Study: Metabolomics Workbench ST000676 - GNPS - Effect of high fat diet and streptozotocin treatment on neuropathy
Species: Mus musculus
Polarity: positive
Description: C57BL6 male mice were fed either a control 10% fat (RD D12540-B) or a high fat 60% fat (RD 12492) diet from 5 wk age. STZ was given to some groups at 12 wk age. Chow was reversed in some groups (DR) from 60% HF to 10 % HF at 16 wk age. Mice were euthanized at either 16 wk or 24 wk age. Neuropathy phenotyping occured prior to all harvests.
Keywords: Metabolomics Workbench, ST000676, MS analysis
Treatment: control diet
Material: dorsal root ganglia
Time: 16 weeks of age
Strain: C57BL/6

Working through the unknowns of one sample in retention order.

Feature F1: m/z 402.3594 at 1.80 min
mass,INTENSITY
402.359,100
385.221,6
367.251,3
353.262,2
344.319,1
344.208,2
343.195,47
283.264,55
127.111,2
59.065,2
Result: Tentative composition C23H48NO4+. This scan alone may not settle the call.
Peak formulas, by exact mass: m/z 127.111 C8H15O+ | m/z 283.264 C18H35O2+ loss of C5H13NO2 | m/z 402.359 C23H48NO4+ (precursor)

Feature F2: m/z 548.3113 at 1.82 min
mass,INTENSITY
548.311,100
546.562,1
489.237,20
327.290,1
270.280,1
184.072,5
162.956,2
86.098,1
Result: Tentative formulas, best first: C25H52KNO7P+, score 0.28. Precursor loses C3H9N to 489.237.

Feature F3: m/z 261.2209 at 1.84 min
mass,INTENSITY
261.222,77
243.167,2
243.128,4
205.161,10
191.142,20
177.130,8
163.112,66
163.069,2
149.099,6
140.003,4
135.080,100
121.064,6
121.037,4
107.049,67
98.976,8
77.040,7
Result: Tentative formulas, best first: C18H29O+, score 0.88. Assuming C18H29O+: fragment formulas: 163.112 C11H15O+, 135.080 C9H11O+, 121.064 C8H9O+, 107.049 C7H7O+.

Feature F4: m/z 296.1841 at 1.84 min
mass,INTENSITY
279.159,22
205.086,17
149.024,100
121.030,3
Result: Tentatively Dibutyl phthalate, CCCCOC(=O)c1ccccc1C(=O)OCCCC or a related isomer (C16H22O4, [M+NH4]+). Class: Benzene and substituted derivatives.
Chance of each structure for C16H22O4 [M+NH4]+: Dibutyl phthalate, CCCCOC(=O)c1ccccc1C(=O)OCCCC, p=0.53 | Diisobutyl phthalate, CC(C)COC(=O)c1ccccc1C(=O)OCC(C)C, p=0.03 | not listed, p=0.44
Peak formulas, by exact mass: m/z 149.024 C8H5O3+ loss of C8H21NO | m/z 279.159 C16H23O4+ loss of NH3

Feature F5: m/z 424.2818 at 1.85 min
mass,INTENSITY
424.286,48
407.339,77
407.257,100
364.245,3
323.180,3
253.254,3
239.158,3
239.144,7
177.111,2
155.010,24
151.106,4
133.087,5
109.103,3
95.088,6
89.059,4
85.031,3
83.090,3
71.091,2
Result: Precursor loses NH3 to 407.257. Small ions: 133.087 C6H13O3+.

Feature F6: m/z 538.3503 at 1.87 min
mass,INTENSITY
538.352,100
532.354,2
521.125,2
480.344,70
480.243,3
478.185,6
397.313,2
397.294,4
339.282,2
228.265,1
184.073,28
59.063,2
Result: Tentative formulas, best first: C26H53NO8P+, score 0.19.

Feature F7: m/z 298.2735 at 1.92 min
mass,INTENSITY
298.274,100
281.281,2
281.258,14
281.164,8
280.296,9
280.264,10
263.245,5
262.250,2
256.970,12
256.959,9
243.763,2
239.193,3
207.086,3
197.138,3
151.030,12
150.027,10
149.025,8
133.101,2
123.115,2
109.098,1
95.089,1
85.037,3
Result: Tentative composition C18H36NO2+.

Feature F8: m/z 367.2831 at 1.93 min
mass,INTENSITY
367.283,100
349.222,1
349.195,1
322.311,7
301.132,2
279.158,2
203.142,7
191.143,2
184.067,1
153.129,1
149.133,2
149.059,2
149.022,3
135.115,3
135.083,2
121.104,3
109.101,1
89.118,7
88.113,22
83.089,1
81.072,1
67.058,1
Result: Small ions: 149.133 C11H17+, 109.101 C8H13+, 88.113 C5H14N+.
